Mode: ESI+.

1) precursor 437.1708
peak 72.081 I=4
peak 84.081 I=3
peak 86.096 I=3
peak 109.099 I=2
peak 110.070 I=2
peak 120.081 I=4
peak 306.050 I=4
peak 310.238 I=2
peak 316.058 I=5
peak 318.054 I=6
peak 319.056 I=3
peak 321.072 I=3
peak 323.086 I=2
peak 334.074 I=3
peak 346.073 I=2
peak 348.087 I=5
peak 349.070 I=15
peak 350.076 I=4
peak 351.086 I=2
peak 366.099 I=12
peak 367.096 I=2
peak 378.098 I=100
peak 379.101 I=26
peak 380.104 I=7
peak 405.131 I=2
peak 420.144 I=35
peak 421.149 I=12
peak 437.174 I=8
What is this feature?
Candidate ion formulas, none certain: C24H25N2O6+ 0.88; C16H29N4O8S+ 0.08. If C24H25N2O6+: fragment formulas: 420.144 C24H22NO6+, 378.098 C21H16NO6+, 349.070 C20H13O6+, 348.087 C20H14NO5+, 120.081 C8H10N+. Mass differences fit NH3 to 420.144, C3H9N to 378.098. Retention time: 3.7 min.

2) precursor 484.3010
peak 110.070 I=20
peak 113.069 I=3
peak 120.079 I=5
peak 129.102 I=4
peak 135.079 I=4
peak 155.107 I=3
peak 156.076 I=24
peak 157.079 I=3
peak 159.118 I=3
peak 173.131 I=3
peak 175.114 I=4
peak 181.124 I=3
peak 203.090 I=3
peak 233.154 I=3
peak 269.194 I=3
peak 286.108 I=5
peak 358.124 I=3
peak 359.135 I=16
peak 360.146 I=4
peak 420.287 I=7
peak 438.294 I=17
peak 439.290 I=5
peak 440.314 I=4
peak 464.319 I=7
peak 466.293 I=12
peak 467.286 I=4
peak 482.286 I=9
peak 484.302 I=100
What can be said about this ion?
Ion formula probably C24H42N3O7+. This scan alone may not settle the call. Retention time: 3.8 min.

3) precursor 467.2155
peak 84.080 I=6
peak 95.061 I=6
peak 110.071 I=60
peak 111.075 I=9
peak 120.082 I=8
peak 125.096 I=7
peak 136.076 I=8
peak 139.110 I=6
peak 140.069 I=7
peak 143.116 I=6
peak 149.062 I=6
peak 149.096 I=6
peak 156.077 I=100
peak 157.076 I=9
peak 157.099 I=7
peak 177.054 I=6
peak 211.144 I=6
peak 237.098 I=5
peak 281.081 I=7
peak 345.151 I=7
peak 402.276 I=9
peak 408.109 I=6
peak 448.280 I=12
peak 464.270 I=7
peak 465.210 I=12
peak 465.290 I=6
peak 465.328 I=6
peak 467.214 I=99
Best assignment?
Ion formula C24H32N2NaO6+; adduct and structure open. This ion alone may not settle the call. Retention time: 3.7 min.

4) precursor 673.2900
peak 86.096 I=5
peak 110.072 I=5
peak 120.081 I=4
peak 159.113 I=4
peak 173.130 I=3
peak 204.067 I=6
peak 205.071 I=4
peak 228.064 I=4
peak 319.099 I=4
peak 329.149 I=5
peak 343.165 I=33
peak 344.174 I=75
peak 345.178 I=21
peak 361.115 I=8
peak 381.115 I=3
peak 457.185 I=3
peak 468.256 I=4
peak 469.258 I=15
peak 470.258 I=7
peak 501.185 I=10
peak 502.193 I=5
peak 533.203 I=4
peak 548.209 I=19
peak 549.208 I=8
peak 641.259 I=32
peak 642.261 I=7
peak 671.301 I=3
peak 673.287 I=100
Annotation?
Fragments with one fitting formula: 159.113 C7H15N2O2+, 120.081 C8H10N+, 86.096 C5H12N+. Retention time: 3.7 min.

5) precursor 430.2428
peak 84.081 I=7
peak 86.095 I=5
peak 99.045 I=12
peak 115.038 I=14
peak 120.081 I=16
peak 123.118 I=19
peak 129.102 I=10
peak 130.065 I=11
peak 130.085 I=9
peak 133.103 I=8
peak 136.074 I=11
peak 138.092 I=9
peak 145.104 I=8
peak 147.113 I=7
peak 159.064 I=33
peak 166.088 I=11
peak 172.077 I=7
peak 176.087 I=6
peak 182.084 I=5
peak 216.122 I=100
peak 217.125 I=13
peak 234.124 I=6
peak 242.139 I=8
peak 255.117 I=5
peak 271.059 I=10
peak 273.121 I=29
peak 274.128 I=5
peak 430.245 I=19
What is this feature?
Ion formula probably C21H36NO8+. This scan alone may not settle the call. Retention time: 3.4 min.
Ranked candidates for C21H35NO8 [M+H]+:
0.27 COC(=O)CCC(=O)OCCN1C(C)(C)CC(OC(=O)CCC(=O)OC)CC1(C)C
0.03 CC1(C)CC(OC(=O)CCCC(=O)O)CC(C)(C)N1CCOC(=O)CCCC(=O)O (in silico)
0.70 something else
Peaks:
84.081 = C5H10N+
99.045 = C5H7O2+
115.038 = C5H7O3+
120.081 = C8H10N+
130.065 = C9H8N+
159.064 = C7H11O4+
216.122 = C10H18NO4+
242.139 = C12H20NO4+ (loss of C9H16O4)
273.121 = C12H19NO6+•
274.128 = C12H20NO6+ (loss of C9H16O2)
430.245 = C21H36NO8+ precursor

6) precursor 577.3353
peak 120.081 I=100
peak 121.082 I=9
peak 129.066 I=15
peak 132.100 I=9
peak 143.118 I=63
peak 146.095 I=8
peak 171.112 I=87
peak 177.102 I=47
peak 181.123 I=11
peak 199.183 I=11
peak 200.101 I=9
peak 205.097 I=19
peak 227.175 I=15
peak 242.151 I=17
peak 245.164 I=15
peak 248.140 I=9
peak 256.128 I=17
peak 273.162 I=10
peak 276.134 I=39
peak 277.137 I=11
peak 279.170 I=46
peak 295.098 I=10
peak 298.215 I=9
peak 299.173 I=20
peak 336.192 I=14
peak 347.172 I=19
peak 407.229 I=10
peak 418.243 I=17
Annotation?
Likely formula C28H44N6O7 ([M+H]+, ion C28H45N6O7+). Retention time: 3.7 min.
Peaks:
120.081 = C8H10N+
129.066 = C5H9N2O2+
143.118 = C7H15N2O+
171.112 = C8H15N2O2+
177.102 = C10H13N2O+
181.123 = C11H17O2+
205.097 = C11H13N2O2+
227.175 = C12H23N2O2+
245.164 = C15H21N2O+
276.134 = C14H18N3O3+
279.170 = C15H23N2O3+
295.098 = C19H11N4+
336.192 = C17H26N3O4+
407.229 = C20H31N4O5+ (loss of C8H14N2O2)
418.243 = C21H32N5O4+ (loss of C7H13NO3)

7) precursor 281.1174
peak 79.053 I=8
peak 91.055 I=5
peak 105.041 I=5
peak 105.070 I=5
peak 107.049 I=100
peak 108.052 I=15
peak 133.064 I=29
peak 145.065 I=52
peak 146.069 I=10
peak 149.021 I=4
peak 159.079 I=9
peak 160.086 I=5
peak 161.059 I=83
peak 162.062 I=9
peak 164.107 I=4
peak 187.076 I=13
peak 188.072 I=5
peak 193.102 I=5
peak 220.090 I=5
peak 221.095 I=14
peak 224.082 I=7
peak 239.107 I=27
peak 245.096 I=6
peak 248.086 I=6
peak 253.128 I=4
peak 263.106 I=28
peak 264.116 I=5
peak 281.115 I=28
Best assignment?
Ion formula C18H17O3+; adduct and structure open. Retention time: 3.5 min.
Ranked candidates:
0.24 Enterolactone, O=C1OCC(Cc2cccc(O)c2)C1Cc1cccc(O)c1 as [M+H-H2O]+
0.09 O=CC(=Cc1ccc(O)cc1)CC=Cc1ccc(O)cc1 as [M+H]+
0.67 something else
Peaks:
91.055 = C7H7+ (loss of C11H10O3)
105.070 = C8H9+ (loss of C10H8O3)
107.049 = C7H7O+ (loss of C11H10O2)
133.064 = C9H9O+ (loss of C9H8O2)
145.065 = C10H9O+ (loss of C8H8O2)
161.059 = C10H9O2+ (loss of C8H8O)
187.076 = C12H11O2+ (loss of C6H6O)
221.095 = C16H13O+ (loss of C2H4O2)
239.107 = C16H15O2+ (loss of C2H2O)
245.096 = C18H13O+ (loss of 2 H2O)
263.106 = C18H15O2+ (loss of H2O)
281.115 = C18H17O3+ precursor

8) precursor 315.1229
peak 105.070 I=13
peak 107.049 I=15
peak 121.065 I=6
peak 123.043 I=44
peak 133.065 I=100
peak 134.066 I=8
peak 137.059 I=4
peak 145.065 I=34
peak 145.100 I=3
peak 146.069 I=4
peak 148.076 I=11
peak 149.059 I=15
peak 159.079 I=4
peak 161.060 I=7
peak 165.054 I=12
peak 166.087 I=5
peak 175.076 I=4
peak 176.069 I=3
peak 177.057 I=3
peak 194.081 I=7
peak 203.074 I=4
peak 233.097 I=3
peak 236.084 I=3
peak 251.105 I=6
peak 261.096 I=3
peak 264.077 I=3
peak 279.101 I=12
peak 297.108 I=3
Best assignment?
[M+H]+ of C18H18O5; a weak lead is 6-Hydroxyenterolactone, O=C1OCC(Cc2cccc(O)c2)C1Cc1cc(O)ccc1O or something close to it. Class: Furanoid lignans. Retention time: 3.8 min.
Ranked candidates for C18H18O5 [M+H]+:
0.26 5-Hydroxyenterolactone, O=C1OCC(Cc2cccc(O)c2)C1Cc1cc(O)cc(O)c1
0.10 4'-Hydroxyenterolactone, O=C1OCC(Cc2ccc(O)c(O)c2)C1Cc1cccc(O)c1
0.08 4-Hydroxyenterolactone, O=C1OCC(Cc2cccc(O)c2)C1Cc1ccc(O)c(O)c1
0.04 6'-Hydroxyenterolactone, O=C1OCC(Cc2cc(O)ccc2O)C1Cc1cccc(O)c1
0.04 6-Hydroxyenterolactone, O=C1OCC(Cc2cccc(O)c2)C1Cc1cc(O)ccc1O
0.48 something else
Peaks:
105.070 = C8H9+
107.049 = C7H7O+
121.065 = C8H9O+ (loss of C10H10O4)
123.043 = C7H7O2+ (loss of C11H12O3)
133.065 = C9H9O+ (loss of C9H10O4)
137.059 = C8H9O2+ (loss of C10H10O3)
145.065 = C10H9O+ (loss of C8H10O4)
149.059 = C9H9O2+ (loss of C9H10O3)
161.060 = C10H9O2+ (loss of C8H10O3)
165.054 = C9H9O3+ (loss of C9H10O2)
175.076 = C11H11O2+ (loss of C7H8O3)
251.105 = C17H15O2+ (loss of CH2O2 + H2O)
279.101 = C18H15O3+ (loss of 2 H2O)

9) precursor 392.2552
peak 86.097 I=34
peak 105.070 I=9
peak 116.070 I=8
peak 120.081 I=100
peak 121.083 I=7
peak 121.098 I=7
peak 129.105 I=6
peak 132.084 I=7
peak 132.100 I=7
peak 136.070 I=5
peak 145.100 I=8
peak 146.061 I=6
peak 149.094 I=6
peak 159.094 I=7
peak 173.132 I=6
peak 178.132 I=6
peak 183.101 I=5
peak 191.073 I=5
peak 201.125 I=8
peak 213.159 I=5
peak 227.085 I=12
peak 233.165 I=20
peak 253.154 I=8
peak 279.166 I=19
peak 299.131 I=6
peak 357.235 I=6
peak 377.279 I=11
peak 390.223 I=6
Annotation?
Likely formula C21H33N3O4 ([M+H]+, ion C21H34N3O4+). Retention time: 3.6 min.
Ranked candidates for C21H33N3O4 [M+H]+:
0.14 Leu-Phe-Leu, CC(C)CC(N)C(=O)NC(Cc1ccccc1)C(=O)NC(CC(C)C)C(=O)O
0.13 Ile-Phe-Ile, CCC(C)C(N)C(=O)NC(Cc1ccccc1)C(=O)NC(C(=O)O)C(C)CC
0.10 Leu-Leu-Phe, CC(C)CC(N)C(=O)NC(CC(C)C)C(=O)NC(Cc1ccccc1)C(=O)O
0.07 Ile-Phe-Leu, CCC(C)C(N)C(=O)NC(Cc1ccccc1)C(=O)NC(CC(C)C)C(=O)O
0.06 Leu-Phe-Ile, CCC(C)C(NC(=O)C(Cc1ccccc1)NC(=O)C(N)CC(C)C)C(=O)O
0.50 something else
Peaks:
86.097 = C5H12N+
105.070 = C8H9+
116.070 = C5H10NO2+
120.081 = C8H10N+
121.098 = C4H13N2O2+
145.100 = C11H13+
173.132 = C13H17+
183.101 = C10H15O3+
213.159 = C11H21N2O2+ (loss of C10H13NO2)
233.165 = C14H21N2O+ (loss of C7H13NO3)
253.154 = C13H21N2O3+ (loss of C8H13NO)

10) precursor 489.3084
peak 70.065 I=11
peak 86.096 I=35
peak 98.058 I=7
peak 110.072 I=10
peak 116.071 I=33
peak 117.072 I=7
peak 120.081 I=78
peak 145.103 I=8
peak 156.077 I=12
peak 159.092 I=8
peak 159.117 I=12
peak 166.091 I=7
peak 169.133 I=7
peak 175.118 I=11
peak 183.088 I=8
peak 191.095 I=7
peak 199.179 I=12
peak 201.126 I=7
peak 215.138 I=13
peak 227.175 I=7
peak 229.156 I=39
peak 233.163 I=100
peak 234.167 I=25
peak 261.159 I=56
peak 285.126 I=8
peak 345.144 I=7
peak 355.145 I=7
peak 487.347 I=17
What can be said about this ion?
Likely formula C26H40N4O5 ([M+H]+, ion C26H41N4O5+). This scan alone may not settle the call. Retention time: 3.8 min.
Peaks:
70.065 = C4H8N+
86.096 = C5H12N+
110.072 = C5H8N3+
116.071 = C5H10NO2+
120.081 = C8H10N+
156.077 = C6H10N3O2+
159.092 = C10H11N2+
159.117 = C12H15+
169.133 = C9H17N2O+
183.088 = C7H11N4O2+
215.138 = C10H19N2O3+
227.175 = C12H23N2O2+
229.156 = C14H19N3+•
261.159 = C15H21N2O2+
345.144 = C18H21N2O5+ (loss of C8H20N2)

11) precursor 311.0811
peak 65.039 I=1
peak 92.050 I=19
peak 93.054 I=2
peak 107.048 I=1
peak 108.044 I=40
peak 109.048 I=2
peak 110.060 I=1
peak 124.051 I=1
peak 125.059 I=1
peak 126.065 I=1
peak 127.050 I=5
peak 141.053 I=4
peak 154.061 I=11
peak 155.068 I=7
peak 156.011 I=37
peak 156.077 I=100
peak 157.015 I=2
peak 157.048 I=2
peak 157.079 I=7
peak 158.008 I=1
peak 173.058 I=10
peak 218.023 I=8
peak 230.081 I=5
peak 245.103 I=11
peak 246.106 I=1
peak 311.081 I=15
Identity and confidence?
Likely Sulfadimethoxine, COc1cc(NS(=O)(=O)c2ccc(N)cc2)nc(OC)n1 (C12H14N4O4S, [M+H]+). Class: Benzene and substituted derivatives. Retention time: 3.8 min.
Ranked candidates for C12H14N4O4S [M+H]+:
0.79 Sulfadimethoxine, COc1cc(NS(=O)(=O)c2ccc(N)cc2)nc(OC)n1
0.09 sulphamoprine, COc1cc(OC)nc(NS(=O)(=O)c2ccc(N)cc2)n1
0.05 Sulfadoxine, COc1ncnc(NS(=O)(=O)c2ccc(N)cc2)c1OC
0.07 something else
Peaks:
92.050 = C6H6N+ (piece *c1ccc(N)cc1)
108.044 = C6H6NO+
127.050 = C5H7N2O2+ (loss of C7H8N2O2S)
154.061 = C6H8N3O2+ (piece *Nc1cc(OC)nc(OC)n1)
156.011 = C6H6NO2S+ (piece *S(=O)(=O)c1ccc(N)cc1)
156.077 = C6H10N3O2+ (piece *Nc1cc(OC)nc(OC)n1)
218.023 = C6H8N3O4S+ (piece *S(=O)(=O)Nc1cc(OC)nc(OC)n1)
245.103 = C12H13N4O2+ (loss of H2O2S)
311.081 = C12H15N4O4S+ precursor

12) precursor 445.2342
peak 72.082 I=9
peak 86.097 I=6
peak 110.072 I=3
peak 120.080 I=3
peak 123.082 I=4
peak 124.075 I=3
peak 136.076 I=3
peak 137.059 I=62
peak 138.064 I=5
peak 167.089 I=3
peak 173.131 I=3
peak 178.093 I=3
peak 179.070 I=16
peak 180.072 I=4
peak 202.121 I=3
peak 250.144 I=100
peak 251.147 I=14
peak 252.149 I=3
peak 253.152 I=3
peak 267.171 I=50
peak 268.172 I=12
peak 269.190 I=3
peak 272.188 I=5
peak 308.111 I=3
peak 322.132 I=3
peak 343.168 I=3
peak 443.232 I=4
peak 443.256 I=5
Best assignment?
[M+H]+ of C24H32N2O6; best candidate, uncertain: JBIR-94, COc1cc(CCC(=O)NCCCCNC(=O)CCc2ccc(O)c(OC)c2)ccc1O. Class: Phenols. Retention time: 3.7 min.
Ranked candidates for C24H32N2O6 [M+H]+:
0.64 JBIR-94, COc1cc(CCC(=O)NCCCCNC(=O)CCc2ccc(O)c(OC)c2)ccc1O
0.36 something else
Peaks:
86.097 = C5H12N+
137.059 = C8H9O2+
179.070 = C10H11O3+
250.144 = C14H20NO3+ (loss of C10H13NO3)
267.171 = C14H23N2O3+ (loss of C10H10O3)

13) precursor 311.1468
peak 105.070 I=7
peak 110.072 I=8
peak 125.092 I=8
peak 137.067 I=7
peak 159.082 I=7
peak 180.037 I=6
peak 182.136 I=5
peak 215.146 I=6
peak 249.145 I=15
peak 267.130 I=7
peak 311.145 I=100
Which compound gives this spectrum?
Ion formula C14H24NaO6+; adduct and structure open. This ion alone may not settle the call. Retention time: 3.5 min.

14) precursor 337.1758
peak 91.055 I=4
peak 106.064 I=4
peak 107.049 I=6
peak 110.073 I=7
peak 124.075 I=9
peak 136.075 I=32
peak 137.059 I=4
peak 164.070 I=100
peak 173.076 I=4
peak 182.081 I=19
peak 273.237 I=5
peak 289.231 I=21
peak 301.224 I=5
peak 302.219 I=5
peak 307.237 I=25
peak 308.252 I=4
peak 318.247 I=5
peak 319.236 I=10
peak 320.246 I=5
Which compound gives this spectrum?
Ion formula probably C17H25N2O5+. This ion alone may not settle the call. Retention time: 3.6 min.
Peaks:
91.055 = C7H7+
106.064 = C7H8N+
107.049 = C7H7O+
124.075 = C7H10NO+
136.075 = C8H10NO+
164.070 = C9H10NO2+ (loss of C8H15NO3)
182.081 = C9H12NO3+ (loss of C8H13NO2)

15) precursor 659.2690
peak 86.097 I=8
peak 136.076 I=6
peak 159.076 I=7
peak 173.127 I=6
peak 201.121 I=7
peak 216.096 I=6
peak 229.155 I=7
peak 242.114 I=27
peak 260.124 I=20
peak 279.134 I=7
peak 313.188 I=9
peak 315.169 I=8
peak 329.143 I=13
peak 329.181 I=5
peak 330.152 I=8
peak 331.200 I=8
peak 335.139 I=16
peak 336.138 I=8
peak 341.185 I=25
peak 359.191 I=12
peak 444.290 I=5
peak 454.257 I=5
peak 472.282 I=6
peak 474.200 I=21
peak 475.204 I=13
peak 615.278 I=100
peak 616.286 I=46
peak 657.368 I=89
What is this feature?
Likely formula C33H40N4O9 ([M+Na]+, ion C33H40N4NaO9+). This ion alone may not settle the call. Retention time: 3.5 min.
Peaks:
86.097 = C5H12N+
136.076 = C8H10NO+
159.076 = C6H11N2O3+
201.121 = C7H18N2NaO3+
216.096 = C6H15N3NaO4+
329.143 = C11H22N4NaO6+
330.152 = C13H25NNaO7+
444.290 = C30H38NO2+
475.204 = C22H32N2NaO8+ (loss of C11H8N2O)
615.278 = C32H40N4NaO7+ (loss of CO2)

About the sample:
Species: Mus musculus
Instrument: maXis
Treatment: Salmonella infection
Material: feces
Health: healthy
Sex: female
Extract: 50% methanol
Method: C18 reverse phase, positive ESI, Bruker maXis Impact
Time: day 10
Data set: SEED - Mouse Fecal Samples
Tags: mouse, fecal, CMI, SEED
